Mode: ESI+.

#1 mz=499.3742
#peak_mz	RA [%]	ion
499.3747	64	C27H51N2O6+ precursor
459.0555	11
402.9977	15
399.2842	5	C21H39N2O5+
397.0342	4
396.0157	5
340.9955	5
302.1962	5	C15H28NO5+
298.9860	5
287.0044	4
236.9855	4
225.0049	11
218.9738	4
203.0014	4
198.1845	3
184.1850	3
184.1703	25	C11H22NO+
142.1225	5	C8H16NO+
123.1167	14	C9H15+
116.1069	100	C6H14NO+
84.0807	12	C5H10N+
81.0701	3
-> Likely formula C27H50N2O6 ([M+H]+, ion C27H51N2O6+). tR 1.6 min.

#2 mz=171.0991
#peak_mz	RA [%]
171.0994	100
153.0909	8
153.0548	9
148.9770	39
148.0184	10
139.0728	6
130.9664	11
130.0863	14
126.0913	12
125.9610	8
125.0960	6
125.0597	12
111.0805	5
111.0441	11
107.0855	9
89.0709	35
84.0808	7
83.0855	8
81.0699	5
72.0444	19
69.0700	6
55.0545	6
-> Precursor loses CH4O to 139.0728. Small ions: 130.0863 C6H12NO2+, 126.0913 C7H12NO+, 125.0597 C7H9O2+, 111.0441 C6H7O2+. tR 1.6 min.

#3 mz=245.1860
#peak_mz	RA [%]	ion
245.1863	7	C12H25N2O3+ precursor
239.0225	2
233.0569	2
227.1251	3
224.0517	2
221.0121	1
213.1094	2
203.0818	2
201.1120	2
199.1806	2
195.0990	10
183.0994	3
175.0868	3
165.0883	16
151.0727	21
132.1019	4
130.0652	2
91.0542	4
87.0996	3
86.0964	100	C5H12N+
81.0699	2
69.0700	4	C5H9+
-> Tentatively H-Leu-Ile-OH, CCC(C)C(NC(=O)C(N)CC(C)C)C(=O)O or a related isomer (C12H24N2O3, [M+H]+). Likely class: Carboxylic acids and derivatives. tR 1.6 min.
Structure candidates for C12H24N2O3 [M+H]+, most likely first: Isoleucylisoleucine, CCC(C)C(N)C(=O)NC(C(=O)O)C(C)CC 9%; H-Leu-Ile-OH, CCC(C)C(NC(=O)C(N)CC(C)C)C(=O)O 8%; Leucylleucine, CC(C)CC(N)C(=O)NC(CC(C)C)C(=O)O 7%; H-Ile-Leu-OH, CCC(C)C(N)C(=O)NC(CC(C)C)C(=O)O 5%; other 71%

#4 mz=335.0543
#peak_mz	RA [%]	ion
335.0502	8
311.0683	26
299.0345	63	C13H13Cl2N2O2+ (loss of 2 H2O)
294.0665	24
293.0581	100	C12H17Cl2NO3+•
289.0568	19
288.0531	84
287.0345	66	C12H13Cl2N2O2+ (loss of CH4O2)
283.0124	19
271.0461	18
270.0423	81
257.0808	13	C12H16ClNO3+•
257.0245	22	C11H11Cl2N2O+ (loss of C2H6O3)
245.0240	11	C10H11Cl2N2O+ (loss of C3H6O3)
239.0222	11	C10H8ClN2O3+ (loss of C3H9ClO)
221.0121	15
190.0862	9	C11H12NO2+
178.0418	12	C10H9ClN+
158.9738	16
149.0233	14	C8H5O3+
130.0652	11	C9H8N+
118.0649	11	C8H8N+
-> Likely formula C13H16Cl2N2O4 ([M+H]+, ion C13H17Cl2N2O4+). tR 1.6 min.
Structure candidates for C13H16Cl2N2O4 [M+H]+, most likely first: CC(=O)Nc1ccc(C(O)C(CO)NC(=O)C(Cl)Cl)cc1 50%; other 50%

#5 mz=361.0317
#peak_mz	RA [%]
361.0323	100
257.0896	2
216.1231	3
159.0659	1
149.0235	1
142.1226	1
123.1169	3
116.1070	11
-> Ion formula C15H14KO8+; adduct and structure open. Another ion of the same compound would help confirm this. tR 1.6 min.

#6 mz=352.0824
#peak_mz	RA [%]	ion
330.0093	9
317.0449	17	C13H15Cl2N2O3+ (loss of H2O + NH3)
300.0381	10
299.0346	100	C13H13Cl2N2O2+ (loss of 2 H2O + NH3)
288.9823	9
288.0385	8
287.0347	90	C12H13Cl2N2O2+ (loss of CH7NO2)
283.0123	25	C8H11Cl2N3O4+•
265.0023	9	C10H11Cl2O4+ (loss of C3H9N3)
257.0242	18	C11H11Cl2N2O+ (loss of C2H9NO3)
246.0285	11
245.0243	9	C10H11Cl2N2O+
239.0226	24
237.0231	17
226.9817	37
225.9862	6
221.0119	28	C7H9Cl2N3O+•
209.0445	34
203.0017	8	C9H9Cl2O+
190.0862	8	C11H12NO2+
151.0727	10
149.0233	68	C8H5O3+
-> Tentatively CC(=O)Nc1ccc(C(O)C(CO)NC(=O)C(Cl)Cl)cc1 or a related isomer (C13H16Cl2N2O4, [M+NH4]+). tR 1.7 min.
Structure candidates for C13H16Cl2N2O4 [M+NH4]+, most likely first: CC(=O)Nc1ccc(C(O)C(CO)NC(=O)C(Cl)Cl)cc1 38%; other 62%

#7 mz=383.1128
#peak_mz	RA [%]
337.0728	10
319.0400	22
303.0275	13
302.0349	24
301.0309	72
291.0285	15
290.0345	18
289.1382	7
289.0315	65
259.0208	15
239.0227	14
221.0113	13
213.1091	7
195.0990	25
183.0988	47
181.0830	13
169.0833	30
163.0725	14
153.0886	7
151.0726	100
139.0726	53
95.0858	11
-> Small ions: 95.0858 C7H11+. tR 1.6 min.

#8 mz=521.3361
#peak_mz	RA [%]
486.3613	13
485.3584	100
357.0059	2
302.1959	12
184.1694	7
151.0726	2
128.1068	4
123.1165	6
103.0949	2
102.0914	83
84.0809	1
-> Small ions: 123.1165 C9H15+, 102.0914 C5H12NO+. tR 1.6 min.

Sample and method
Source: Alternaria
Acquired on: Q Exactive
Material: fungal culture extract
Extract: ethyl acetate
Time: 3 weeks
Method: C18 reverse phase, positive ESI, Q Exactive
Dataset: Chemical and Genetic Fungal Diversity
Keywords: LCMS, ALTERNARIA
